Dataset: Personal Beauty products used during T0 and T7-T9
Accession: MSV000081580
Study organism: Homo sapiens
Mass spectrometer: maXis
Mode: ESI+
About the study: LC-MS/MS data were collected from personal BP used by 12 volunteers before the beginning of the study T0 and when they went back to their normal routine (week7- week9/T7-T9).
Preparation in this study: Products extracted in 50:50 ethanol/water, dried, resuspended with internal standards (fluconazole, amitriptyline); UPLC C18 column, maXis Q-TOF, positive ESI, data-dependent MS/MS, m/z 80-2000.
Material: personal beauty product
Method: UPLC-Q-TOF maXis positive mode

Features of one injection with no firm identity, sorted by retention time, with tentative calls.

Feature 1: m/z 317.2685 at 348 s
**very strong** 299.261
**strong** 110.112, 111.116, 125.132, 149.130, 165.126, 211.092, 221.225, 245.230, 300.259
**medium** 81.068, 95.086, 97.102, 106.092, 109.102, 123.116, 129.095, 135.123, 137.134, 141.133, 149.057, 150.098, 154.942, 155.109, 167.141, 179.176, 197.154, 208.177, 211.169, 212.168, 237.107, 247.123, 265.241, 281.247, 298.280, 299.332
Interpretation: Ion formula probably C18H37O4+. Some main peaks are unassigned, so the spectrum may be mixed.

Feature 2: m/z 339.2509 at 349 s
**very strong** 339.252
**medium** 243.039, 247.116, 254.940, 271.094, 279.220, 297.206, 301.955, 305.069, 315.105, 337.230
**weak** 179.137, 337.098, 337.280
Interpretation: Ion formula probably C18H36NaO4+. This ion alone may not settle the call.

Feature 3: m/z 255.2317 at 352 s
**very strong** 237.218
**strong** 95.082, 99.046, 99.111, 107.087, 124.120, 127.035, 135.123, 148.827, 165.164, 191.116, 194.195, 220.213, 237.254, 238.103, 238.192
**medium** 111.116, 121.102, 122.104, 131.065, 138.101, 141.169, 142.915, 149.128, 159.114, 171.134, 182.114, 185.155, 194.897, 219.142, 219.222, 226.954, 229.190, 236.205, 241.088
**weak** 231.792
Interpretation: Ion formula probably C16H31O2+. Some main peaks are unassigned, so the spectrum may be mixed.

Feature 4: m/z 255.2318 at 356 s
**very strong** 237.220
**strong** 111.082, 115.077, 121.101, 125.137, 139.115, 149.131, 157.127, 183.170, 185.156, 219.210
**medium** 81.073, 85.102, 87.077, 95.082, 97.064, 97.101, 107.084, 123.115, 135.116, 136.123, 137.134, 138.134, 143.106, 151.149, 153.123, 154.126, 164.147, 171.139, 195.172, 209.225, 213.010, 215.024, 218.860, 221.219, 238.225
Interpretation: Composition C16H31O2+; not identified further. Some main peaks are unassigned, so the spectrum may be mixed.

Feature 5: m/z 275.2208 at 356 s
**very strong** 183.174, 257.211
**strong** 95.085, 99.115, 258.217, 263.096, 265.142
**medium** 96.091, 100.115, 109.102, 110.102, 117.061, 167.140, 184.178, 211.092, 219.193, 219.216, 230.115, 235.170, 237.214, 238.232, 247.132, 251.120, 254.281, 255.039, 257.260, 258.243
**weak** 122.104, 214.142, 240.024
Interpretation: Tentatively the lipid MG 12:0 (C15H30O4, [M+H]+). Some main peaks are unassigned, so the spectrum may be mixed.

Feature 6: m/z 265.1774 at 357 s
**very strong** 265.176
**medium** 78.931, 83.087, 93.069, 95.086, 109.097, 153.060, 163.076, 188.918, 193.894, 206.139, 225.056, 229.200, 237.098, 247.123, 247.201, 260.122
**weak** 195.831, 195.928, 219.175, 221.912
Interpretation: Ion formula probably C14H26NaO3+. This ion alone may not settle the call. Some main peaks are unassigned, so the spectrum may be mixed.

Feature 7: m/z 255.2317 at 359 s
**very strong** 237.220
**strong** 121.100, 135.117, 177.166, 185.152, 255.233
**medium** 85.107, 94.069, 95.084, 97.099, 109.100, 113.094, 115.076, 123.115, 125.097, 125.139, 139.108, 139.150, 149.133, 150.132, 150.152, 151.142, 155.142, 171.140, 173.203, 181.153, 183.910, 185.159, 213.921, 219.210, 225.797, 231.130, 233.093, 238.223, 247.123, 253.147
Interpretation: Composition C16H31O2+; not identified further. Some main peaks are unassigned, so the spectrum may be mixed.

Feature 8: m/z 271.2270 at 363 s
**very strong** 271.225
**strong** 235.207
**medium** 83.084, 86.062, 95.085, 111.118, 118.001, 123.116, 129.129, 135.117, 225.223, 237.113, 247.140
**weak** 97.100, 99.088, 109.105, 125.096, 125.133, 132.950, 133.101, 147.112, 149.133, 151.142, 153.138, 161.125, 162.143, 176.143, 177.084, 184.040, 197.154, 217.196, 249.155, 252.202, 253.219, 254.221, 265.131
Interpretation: Ion formula probably C16H31O3+.
